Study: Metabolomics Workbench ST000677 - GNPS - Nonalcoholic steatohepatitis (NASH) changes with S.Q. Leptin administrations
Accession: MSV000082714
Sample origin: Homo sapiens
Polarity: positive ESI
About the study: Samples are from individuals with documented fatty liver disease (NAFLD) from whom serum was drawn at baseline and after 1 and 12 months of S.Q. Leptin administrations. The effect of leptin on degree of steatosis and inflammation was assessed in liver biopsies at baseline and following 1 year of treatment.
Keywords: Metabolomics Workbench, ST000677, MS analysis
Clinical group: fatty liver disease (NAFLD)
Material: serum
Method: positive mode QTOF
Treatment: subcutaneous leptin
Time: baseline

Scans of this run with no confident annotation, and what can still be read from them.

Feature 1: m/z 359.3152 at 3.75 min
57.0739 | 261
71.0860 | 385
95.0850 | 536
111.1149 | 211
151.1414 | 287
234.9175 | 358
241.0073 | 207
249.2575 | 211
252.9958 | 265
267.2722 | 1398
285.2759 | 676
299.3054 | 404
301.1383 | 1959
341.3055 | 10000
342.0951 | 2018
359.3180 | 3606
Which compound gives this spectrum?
Tentatively the lipid MG 18:0 (C21H42O4, [M+H]+). A better scan would help confirm this. Estimated probability 0.63.
Peak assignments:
m/z 95.0850 C7H11+
m/z 341.3055 C21H41O3+ (loss of H2O)
m/z 359.3180 C21H43O4+ precursor

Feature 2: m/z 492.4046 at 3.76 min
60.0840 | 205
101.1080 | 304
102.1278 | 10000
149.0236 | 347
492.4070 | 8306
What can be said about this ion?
Tentative composition C30H54NO4+. Estimated probability 0.81.

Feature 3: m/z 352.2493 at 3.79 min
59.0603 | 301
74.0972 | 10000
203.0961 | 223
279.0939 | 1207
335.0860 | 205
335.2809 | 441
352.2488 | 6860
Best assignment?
By mass alone: 74.0972 C4H12N+. Ranked ion formulas (unconfirmed): C20H34NO4+ 0.70. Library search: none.

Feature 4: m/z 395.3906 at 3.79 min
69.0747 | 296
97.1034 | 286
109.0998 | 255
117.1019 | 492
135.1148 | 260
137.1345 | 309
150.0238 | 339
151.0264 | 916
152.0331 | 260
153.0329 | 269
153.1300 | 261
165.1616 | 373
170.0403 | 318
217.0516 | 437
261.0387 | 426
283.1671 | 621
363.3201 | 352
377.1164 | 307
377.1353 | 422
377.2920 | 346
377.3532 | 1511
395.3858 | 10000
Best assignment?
By mass alone: 117.1019 C5H13N2O+. No confident formula. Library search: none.

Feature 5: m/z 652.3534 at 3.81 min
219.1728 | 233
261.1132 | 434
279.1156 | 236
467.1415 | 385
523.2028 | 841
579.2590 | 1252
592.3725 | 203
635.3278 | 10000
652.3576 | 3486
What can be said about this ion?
Tentative composition C34H56NO7P2+. Estimated probability 0.57.
Peak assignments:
m/z 261.1132 C15H17O4+
m/z 523.2028 C26H37O7P2+
m/z 635.3278 C34H53O7P2+ (loss of NH3)
m/z 652.3576 C34H56NO7P2+ precursor

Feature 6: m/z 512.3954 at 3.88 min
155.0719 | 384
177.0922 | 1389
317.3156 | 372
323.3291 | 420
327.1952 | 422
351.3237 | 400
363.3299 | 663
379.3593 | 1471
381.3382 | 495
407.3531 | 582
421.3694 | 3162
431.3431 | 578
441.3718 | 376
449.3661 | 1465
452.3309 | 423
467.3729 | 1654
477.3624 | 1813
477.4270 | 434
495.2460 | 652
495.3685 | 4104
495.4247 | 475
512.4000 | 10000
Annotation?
Neutral losses: NH3 to 495.3685, CH3NO to 467.3729. No confident formula. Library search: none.

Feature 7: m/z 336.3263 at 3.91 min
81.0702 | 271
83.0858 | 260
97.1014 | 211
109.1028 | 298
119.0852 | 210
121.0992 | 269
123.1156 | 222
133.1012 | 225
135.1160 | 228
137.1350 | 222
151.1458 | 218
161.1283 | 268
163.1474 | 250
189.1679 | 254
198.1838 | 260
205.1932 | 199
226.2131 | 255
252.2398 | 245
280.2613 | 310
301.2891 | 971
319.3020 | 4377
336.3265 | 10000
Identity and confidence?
Tentative composition C22H42NO+. A better scan would help confirm this.

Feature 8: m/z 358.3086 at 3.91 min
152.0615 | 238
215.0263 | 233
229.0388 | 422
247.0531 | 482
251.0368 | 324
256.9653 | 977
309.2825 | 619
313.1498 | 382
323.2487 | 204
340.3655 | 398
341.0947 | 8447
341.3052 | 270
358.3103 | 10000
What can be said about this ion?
Composition C22H41NNaO+; not identified further. Another ion of the same compound would help confirm this.

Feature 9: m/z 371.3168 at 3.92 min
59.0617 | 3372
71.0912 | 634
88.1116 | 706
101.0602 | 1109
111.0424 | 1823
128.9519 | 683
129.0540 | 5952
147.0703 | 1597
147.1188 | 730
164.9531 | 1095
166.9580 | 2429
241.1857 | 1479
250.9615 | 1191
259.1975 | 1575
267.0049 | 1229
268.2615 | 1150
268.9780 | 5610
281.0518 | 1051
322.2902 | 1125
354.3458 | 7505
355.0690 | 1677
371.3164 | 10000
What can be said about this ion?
By mass alone: 101.0602 C5H9O2+, 88.1116 C5H14N+. No confident formula. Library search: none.

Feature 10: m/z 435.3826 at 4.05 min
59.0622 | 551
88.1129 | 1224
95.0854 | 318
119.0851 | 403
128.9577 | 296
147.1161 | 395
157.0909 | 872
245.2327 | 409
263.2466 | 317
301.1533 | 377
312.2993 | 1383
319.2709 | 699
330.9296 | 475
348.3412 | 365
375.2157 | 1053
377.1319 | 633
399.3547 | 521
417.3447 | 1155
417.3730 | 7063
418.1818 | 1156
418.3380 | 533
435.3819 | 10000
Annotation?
Tentative composition C28H51O3+. Estimated probability 0.56.
Peak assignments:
m/z 95.0854 C7H11+
m/z 119.0851 C9H11+
m/z 147.1161 C11H15+
m/z 417.3730 C28H49O2+ (loss of H2O)
m/z 435.3819 C28H51O3+ precursor

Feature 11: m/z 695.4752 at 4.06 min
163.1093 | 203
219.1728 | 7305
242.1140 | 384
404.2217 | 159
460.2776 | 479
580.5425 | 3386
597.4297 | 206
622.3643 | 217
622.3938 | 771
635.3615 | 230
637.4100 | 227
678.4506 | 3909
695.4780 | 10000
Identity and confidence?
Tentative composition C40H63N4O6+. Estimated probability 0.67.
Peak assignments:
m/z 242.1140 C10H16N3O4+
m/z 460.2776 C25H38N3O5+
m/z 622.3938 C37H54N2O6+•
m/z 678.4506 C40H60N3O6+ (loss of NH3)
m/z 695.4780 C40H63N4O6+ precursor

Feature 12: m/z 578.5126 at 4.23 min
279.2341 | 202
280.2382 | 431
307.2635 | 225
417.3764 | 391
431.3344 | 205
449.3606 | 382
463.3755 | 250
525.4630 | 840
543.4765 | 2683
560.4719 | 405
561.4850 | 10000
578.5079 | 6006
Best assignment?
Neutral losses: NH3 to 561.4850. Ranked ion formulas (unconfirmed): C36H68NO4+ 0.56. Top candidate: [M+NH4]+ of C36H64O4. Assuming C36H68NO4+: fragments: 561.4850 C36H65O4+, 543.4765 C36H63O3+, 525.4630 C36H61O2+. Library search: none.

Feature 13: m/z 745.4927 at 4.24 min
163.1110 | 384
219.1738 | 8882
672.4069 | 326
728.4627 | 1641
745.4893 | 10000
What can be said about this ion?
Tentatively CC(C)(C)c1cc(Cn2c(=O)n(Cc3cc(C(C)(C)C)c(O)c(C(C)(C)C)c3)c(=O)n(Cc3cc(C(C)(C)C)c(O)c(C(C)(C)C)c3)c2=O)ccc1O (C44H61N3O6, [M+NH4]+). Class: Benzene and substituted derivatives. Estimated probability 0.67.
Structure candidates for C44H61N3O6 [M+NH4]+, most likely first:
CC(C)(C)c1cc(Cn2c(=O)n(Cc3cc(C(C)(C)C)c(O)c(C(C)(C)C)c3)c(=O)n(Cc3cc(C(C)(C)C)c(O)c(C(C)(C)C)c3)c2=O)ccc1O (0.67)
other (0.33)
Peak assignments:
m/z 163.1110 C11H15O+
m/z 219.1738 C15H23O+
m/z 728.4627 C44H62N3O6+ (loss of NH3)
m/z 745.4893 C44H65N4O6+ precursor

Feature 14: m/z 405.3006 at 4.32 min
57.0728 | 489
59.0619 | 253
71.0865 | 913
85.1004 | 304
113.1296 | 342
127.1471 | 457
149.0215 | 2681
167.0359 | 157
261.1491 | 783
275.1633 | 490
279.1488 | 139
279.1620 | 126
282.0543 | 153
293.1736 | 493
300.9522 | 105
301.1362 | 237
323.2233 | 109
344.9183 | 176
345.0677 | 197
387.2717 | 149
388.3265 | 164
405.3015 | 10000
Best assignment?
By mass alone: 127.1471 C9H19+, 85.1004 C6H13+. No confident formula. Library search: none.

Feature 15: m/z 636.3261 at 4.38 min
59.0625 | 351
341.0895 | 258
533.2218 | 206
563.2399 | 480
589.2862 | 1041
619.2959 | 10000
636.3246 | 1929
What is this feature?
Neutral losses: NH3 to 619.2959. Ranked ion formulas (unconfirmed): C36H44F2N3O5+ 0.11. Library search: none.

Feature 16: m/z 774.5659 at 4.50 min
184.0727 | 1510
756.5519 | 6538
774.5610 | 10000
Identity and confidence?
Probably PC 34:2;O, C42H80NO9P, as [M+H]+. Estimated probability 0.75.
Peak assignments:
m/z 184.0727 C5H15NO4P+
m/z 756.5519 C42H79NO8P+ (loss of H2O)
m/z 774.5610 C42H81NO9P+ precursor

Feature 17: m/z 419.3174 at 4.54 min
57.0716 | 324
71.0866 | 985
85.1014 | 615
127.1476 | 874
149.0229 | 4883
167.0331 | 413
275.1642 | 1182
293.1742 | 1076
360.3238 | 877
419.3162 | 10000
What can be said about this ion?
[M+H]+ of C26H42O4; probably Diisononyl phthalate, CC(C)CCCCCCOC(=O)c1ccccc1C(=O)OCCCCCCC(C)C or a near isomer. Class: Benzene and substituted derivatives. Estimated probability 0.76.
Structure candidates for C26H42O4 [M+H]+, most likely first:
Diisononyl phthalate, CC(C)CCCCCCOC(=O)c1ccccc1C(=O)OCCCCCCC(C)C (0.76)
Bis(3,5,5-trimethylhexyl) phthalate, CC(CCOC(=O)c1ccccc1C(=O)OCCC(C)CC(C)(C)C)CC(C)(C)C (0.08)
other (0.16)
Peak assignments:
m/z 85.1014 C6H13+
m/z 127.1476 C9H19+
m/z 149.0229 C8H5O3+
m/z 167.0331 C8H7O4+
m/z 275.1642 C17H23O3+
m/z 293.1742 C17H25O4+
m/z 419.3162 C26H43O4+ precursor

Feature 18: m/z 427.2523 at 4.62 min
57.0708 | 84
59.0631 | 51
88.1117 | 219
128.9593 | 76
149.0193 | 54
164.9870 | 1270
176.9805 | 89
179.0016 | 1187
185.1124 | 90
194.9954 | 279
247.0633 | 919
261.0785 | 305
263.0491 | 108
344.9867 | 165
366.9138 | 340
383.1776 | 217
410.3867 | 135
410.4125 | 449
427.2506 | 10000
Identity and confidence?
By mass alone: 88.1117 C5H14N+, 57.0708 C4H9+. No confident formula. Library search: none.

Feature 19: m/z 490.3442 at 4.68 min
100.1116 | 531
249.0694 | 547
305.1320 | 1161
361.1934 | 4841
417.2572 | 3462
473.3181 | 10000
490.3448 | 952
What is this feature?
Tentative composition C29H49NO3P+. Estimated probability 0.64.
Structure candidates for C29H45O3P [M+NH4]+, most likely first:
bis(2,4-ditert-butylphenyl) methyl phosphite, COP(Oc1ccc(C(C)(C)C)cc1C(C)(C)C)Oc1ccc(C(C)(C)C)cc1C(C)(C)C (0.30)
CC(C)(C)c1ccc(OP(C)(=O)Oc2ccc(C(C)(C)C)cc2C(C)(C)C)c(C(C)(C)C)c1 (0.11)
other (0.59)
Peak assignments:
m/z 361.1934 C21H30O3P+
m/z 417.2572 C25H38O3P+ (loss of C4H11N)
m/z 473.3181 C29H46O3P+ (loss of NH3)
m/z 490.3448 C29H49NO3P+ precursor

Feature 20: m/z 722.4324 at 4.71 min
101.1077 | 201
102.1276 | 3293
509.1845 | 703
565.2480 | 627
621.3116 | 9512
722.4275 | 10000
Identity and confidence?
By mass alone: 102.1276 C6H16N+. Ranked ion formulas (unconfirmed): C35H64NO14+ 0.38. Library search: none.

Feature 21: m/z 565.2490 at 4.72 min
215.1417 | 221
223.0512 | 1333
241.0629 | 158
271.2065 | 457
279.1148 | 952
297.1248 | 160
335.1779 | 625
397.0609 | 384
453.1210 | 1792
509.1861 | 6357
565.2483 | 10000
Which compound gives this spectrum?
Tentative composition C29H43O7P2+. Estimated probability 0.58.
Peak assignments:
m/z 223.0512 C11H12O3P+
m/z 271.2065 C19H27O+
m/z 397.0609 C17H19O7P2+
m/z 453.1210 C21H27O7P2+
m/z 509.1861 C25H35O7P2+ (loss of C4H8)
m/z 565.2483 C29H43O7P2+ precursor

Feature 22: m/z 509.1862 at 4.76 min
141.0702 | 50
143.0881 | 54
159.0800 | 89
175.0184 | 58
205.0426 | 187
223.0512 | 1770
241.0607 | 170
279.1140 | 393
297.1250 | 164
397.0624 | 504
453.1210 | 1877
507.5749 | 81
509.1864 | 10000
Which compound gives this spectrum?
Reads as metal adduct ion. Estimated probability 0.66.
